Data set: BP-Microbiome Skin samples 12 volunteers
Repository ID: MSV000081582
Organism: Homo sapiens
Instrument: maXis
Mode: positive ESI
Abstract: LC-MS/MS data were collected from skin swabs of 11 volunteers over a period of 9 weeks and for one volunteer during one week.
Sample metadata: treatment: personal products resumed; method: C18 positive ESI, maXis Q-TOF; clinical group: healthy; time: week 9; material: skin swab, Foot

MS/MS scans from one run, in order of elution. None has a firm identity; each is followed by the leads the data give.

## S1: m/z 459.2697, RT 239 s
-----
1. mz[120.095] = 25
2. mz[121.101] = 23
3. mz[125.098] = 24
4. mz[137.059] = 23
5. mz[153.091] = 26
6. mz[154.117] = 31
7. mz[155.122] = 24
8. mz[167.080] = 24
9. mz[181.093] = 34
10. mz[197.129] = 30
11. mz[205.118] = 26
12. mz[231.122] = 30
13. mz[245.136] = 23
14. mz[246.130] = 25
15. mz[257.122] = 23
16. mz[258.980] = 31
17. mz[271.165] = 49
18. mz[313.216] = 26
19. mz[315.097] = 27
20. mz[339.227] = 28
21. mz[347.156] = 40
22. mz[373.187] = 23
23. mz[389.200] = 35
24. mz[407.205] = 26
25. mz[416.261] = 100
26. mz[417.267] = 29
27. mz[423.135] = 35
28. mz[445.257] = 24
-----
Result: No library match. No formula scored well. Mass differences fit HNCO to 416.261. Small ions: 121.101 C9H13+.

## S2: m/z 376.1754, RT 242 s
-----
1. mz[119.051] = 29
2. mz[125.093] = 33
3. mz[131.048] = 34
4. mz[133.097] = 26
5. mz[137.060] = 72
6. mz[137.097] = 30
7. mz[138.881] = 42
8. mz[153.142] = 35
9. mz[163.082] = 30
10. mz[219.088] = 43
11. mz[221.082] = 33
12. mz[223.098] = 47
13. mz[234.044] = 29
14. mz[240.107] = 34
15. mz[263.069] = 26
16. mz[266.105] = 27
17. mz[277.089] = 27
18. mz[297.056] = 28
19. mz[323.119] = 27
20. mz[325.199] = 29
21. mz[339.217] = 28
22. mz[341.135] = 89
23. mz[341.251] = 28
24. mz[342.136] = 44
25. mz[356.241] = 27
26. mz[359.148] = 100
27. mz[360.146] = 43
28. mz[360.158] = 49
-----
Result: Tentative composition C20H26NO6+.

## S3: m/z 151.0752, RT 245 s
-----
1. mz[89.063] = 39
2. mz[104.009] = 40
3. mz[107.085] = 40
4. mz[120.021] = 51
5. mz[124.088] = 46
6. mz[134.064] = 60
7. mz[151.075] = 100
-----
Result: Tentative composition C9H11O2+.

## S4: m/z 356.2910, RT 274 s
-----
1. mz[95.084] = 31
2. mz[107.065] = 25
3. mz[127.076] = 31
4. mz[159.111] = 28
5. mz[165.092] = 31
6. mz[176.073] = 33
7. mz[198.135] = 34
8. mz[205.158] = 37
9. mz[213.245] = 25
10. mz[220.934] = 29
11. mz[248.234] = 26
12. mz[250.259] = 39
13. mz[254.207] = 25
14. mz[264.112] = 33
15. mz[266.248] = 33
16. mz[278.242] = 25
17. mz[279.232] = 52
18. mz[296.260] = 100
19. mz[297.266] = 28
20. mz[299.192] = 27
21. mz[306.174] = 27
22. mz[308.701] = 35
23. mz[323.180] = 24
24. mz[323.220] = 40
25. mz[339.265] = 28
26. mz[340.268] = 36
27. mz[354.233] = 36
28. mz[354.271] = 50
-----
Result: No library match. No formula scored well. Mass differences fit NH3 to 339.265, C6H6 to 278.242.

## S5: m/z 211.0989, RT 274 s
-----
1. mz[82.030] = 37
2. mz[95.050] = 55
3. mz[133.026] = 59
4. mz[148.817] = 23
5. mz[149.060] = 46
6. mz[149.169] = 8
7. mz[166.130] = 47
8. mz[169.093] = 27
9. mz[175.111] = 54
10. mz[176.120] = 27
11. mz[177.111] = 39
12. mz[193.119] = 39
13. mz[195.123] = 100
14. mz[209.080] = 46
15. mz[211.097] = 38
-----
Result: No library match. No formula scored well. Mass differences fit H2S to 177.111.

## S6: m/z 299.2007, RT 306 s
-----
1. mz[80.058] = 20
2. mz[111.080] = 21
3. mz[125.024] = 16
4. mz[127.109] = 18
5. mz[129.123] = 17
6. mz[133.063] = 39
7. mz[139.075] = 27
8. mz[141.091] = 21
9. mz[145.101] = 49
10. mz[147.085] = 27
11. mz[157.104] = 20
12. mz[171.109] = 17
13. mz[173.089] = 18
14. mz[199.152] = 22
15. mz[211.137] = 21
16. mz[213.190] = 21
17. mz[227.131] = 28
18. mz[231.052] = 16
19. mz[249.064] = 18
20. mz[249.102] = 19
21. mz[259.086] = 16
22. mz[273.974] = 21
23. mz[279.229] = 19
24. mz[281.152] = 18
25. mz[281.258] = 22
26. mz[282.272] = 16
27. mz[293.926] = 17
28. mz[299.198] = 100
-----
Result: Tentative composition C20H27O2+. Some main peaks are unassigned, so the spectrum may be mixed.

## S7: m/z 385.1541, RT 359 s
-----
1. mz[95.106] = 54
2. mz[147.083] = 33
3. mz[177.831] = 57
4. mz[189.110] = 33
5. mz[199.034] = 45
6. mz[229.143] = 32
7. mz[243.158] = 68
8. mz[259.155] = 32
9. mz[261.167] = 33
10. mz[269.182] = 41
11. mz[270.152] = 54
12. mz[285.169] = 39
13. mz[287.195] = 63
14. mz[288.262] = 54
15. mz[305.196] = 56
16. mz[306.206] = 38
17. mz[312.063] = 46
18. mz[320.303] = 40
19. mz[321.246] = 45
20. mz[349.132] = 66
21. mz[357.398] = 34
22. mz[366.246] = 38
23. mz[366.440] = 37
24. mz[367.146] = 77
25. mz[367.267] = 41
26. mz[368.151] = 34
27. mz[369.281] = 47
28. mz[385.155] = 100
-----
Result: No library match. No formula scored well. Mass differences fit H2O to 367.146, 2 H2O to 349.132, SO3 to 305.196.

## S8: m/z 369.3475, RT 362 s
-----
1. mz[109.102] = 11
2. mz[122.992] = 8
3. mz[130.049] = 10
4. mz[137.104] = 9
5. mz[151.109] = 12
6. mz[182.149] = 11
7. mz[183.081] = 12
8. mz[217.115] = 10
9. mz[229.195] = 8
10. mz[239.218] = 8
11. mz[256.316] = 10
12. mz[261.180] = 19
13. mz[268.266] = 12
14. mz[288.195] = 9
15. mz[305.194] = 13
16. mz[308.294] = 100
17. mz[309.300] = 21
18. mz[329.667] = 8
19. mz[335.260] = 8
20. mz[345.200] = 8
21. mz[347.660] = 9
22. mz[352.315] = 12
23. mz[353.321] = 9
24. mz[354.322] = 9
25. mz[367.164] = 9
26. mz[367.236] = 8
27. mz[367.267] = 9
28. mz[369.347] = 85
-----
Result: Tentative composition C22H45N2O2+.

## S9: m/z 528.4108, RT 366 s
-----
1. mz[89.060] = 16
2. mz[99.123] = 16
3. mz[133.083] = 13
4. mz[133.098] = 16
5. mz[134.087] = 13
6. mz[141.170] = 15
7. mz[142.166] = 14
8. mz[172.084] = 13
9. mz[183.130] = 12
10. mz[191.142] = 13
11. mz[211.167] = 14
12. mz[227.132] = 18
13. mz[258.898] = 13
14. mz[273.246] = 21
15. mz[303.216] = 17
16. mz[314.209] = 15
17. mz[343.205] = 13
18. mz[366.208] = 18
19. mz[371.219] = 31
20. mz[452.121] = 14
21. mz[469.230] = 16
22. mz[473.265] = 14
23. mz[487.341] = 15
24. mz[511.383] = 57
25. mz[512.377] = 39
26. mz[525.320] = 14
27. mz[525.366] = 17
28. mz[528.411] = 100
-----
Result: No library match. No formula scored well. Mass differences fit NH3 to 511.383. Small ions: 89.060 C4H9O2+. Possible markers: 89.060 (polyethylene glycol unit).

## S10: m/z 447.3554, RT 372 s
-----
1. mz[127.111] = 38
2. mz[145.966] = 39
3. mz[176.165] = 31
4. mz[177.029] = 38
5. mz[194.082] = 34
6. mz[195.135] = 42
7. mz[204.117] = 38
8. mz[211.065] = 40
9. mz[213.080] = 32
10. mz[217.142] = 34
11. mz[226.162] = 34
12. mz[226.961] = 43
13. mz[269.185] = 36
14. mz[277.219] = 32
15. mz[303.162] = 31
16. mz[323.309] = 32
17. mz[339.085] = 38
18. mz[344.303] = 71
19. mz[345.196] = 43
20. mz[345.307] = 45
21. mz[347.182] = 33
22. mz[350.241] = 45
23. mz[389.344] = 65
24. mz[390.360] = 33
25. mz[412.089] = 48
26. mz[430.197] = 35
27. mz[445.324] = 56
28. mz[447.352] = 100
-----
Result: Tentative composition C25H48N2NaO3+. This ion alone may not settle the call. Some main peaks are unassigned, so the spectrum may be mixed.

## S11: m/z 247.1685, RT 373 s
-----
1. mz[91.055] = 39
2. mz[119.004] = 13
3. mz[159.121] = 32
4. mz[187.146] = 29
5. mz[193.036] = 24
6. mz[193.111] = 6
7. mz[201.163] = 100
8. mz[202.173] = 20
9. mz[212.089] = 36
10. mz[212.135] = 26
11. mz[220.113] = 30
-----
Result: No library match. No formula scored well. Mass differences fit CH2O2 to 201.163, C2H4O2 to 187.146.

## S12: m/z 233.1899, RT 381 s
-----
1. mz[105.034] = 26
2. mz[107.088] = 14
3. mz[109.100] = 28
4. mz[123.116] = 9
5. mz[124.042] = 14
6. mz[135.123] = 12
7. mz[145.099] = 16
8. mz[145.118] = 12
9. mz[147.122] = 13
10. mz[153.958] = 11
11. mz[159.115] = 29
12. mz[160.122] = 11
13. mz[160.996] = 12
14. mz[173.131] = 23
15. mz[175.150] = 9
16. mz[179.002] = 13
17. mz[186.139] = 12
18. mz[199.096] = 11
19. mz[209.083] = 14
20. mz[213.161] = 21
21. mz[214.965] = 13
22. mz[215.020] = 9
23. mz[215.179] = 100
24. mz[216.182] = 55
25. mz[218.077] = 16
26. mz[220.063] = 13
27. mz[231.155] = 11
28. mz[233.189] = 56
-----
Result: Ion formula C16H25O+; adduct and structure open.

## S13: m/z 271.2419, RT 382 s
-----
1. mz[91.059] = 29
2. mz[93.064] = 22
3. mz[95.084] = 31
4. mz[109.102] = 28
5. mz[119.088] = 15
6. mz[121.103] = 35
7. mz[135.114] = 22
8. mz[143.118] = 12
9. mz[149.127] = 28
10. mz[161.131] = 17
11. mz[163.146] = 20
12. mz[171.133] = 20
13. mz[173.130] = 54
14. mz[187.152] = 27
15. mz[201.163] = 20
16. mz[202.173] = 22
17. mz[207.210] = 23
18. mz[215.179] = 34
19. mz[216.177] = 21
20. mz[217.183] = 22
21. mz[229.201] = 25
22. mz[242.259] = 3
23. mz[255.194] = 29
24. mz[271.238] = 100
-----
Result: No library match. No formula scored well. Mass differences fit C4H8 to 215.179. Small ions: 109.102 C8H13+.

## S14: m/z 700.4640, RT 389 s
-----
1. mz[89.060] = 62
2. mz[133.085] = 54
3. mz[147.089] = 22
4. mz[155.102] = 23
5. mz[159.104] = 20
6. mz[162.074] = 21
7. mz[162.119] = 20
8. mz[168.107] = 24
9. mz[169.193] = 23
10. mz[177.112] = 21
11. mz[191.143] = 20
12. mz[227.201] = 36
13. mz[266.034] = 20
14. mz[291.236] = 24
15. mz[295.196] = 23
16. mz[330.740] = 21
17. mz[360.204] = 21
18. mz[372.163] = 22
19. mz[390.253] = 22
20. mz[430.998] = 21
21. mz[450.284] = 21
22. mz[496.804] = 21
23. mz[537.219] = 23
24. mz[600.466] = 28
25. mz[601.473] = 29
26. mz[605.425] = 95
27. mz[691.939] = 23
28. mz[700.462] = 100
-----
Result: Tentative composition C35H67NNaO11+. This ion alone may not settle the call.
Fragment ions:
- 89.060 C4H9O2+
- 133.085 C6H13O3+
- 169.193 C12H25+
- 177.112 C8H17O4+
- 191.143 C13H19O+
- 227.201 C14H27O2+
- 360.204 C17H30NO7+
- 450.284 C23H41NNaO6+
- 700.462 C35H67NNaO11+ (precursor)

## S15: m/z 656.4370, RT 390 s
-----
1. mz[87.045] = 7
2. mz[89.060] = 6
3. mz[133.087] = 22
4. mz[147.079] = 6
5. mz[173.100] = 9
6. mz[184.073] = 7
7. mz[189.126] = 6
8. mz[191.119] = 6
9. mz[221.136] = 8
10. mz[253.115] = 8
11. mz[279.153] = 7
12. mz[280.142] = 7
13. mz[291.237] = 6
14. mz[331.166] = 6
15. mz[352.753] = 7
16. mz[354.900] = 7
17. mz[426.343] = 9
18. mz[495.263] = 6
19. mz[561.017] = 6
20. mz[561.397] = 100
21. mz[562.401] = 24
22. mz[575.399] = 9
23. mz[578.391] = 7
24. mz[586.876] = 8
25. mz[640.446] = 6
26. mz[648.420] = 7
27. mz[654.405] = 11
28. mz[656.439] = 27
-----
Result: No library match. No formula scored well. Small ions: 89.060 C4H9O2+, 87.045 C4H7O2+.

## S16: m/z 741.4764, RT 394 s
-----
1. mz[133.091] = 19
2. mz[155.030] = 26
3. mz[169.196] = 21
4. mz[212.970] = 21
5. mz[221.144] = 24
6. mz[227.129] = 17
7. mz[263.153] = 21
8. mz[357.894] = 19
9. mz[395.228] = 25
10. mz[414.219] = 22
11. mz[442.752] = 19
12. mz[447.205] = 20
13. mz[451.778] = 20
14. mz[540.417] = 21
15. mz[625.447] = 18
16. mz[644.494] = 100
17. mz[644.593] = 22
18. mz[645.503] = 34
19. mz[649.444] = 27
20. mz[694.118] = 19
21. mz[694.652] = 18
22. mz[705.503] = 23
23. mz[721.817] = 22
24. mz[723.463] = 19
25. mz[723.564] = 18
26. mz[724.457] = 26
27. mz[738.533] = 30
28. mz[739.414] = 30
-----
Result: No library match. No formula scored well. Mass differences fit H2O to 723.463, HCl to 705.503. Small ions: 169.196 C12H25+.

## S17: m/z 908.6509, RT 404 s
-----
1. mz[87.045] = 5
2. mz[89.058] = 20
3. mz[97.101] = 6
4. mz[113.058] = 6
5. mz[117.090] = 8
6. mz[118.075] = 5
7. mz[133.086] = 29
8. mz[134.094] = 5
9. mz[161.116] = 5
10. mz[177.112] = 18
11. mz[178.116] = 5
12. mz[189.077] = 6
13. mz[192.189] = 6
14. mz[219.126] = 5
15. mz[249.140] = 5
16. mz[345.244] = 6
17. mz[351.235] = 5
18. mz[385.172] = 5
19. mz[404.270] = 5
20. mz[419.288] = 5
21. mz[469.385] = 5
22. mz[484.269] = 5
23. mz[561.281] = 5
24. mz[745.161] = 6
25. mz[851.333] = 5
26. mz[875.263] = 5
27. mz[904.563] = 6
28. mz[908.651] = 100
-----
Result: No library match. No formula scored well. Small ions: 97.101 C7H13+, 87.045 C4H7O2+.

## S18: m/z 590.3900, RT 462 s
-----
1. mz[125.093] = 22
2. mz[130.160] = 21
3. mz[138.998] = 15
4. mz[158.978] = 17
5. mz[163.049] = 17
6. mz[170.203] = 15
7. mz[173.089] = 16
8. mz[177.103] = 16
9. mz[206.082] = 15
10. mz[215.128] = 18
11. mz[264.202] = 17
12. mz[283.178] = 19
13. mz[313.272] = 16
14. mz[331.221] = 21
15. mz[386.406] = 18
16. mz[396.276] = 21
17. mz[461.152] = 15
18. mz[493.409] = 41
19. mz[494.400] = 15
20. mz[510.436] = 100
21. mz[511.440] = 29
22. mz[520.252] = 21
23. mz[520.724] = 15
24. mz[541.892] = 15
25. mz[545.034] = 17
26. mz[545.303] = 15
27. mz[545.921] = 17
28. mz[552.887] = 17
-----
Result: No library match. No formula scored well. Mass differences fit SO3 to 510.436. Small ions: 130.160 C8H20N+.

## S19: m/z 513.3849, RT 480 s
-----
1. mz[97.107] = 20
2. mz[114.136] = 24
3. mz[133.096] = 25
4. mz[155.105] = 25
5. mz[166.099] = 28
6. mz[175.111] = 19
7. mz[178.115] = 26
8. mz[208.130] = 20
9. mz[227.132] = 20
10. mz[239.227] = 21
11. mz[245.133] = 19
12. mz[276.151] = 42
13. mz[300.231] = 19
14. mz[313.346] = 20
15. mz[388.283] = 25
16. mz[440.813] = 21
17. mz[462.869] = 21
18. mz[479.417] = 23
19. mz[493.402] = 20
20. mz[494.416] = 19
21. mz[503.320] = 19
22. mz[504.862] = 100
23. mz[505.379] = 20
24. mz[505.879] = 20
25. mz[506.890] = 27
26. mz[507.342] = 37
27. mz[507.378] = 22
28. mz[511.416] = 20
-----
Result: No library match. No formula scored well. Small ions: 133.096 C5H13N2O2+.

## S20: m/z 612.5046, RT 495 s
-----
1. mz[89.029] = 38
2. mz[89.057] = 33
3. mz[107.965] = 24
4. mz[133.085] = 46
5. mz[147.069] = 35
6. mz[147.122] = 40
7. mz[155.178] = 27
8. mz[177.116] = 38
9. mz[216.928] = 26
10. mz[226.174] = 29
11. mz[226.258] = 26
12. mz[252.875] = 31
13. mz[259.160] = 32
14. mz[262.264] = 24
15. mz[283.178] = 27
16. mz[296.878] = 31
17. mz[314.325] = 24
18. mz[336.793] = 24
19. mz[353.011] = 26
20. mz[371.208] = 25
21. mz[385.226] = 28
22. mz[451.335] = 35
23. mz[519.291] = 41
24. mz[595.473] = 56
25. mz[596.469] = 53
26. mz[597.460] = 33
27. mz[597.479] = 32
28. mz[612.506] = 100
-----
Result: Tentative composition C32H70NO9+. Some main peaks are unassigned, so the spectrum may be mixed.

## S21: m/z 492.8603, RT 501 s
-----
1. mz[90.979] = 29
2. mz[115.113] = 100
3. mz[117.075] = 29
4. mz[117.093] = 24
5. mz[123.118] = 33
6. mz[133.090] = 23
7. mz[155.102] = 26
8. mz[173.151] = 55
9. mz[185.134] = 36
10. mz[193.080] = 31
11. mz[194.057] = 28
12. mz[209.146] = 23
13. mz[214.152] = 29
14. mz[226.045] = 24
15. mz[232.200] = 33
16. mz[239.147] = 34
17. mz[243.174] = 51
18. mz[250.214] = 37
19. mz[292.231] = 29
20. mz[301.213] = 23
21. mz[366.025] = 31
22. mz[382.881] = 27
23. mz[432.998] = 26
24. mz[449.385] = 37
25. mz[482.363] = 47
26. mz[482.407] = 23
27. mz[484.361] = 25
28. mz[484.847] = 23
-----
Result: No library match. No formula scored well. Small ions: 123.118 C9H15+, 115.113 C7H15O+.
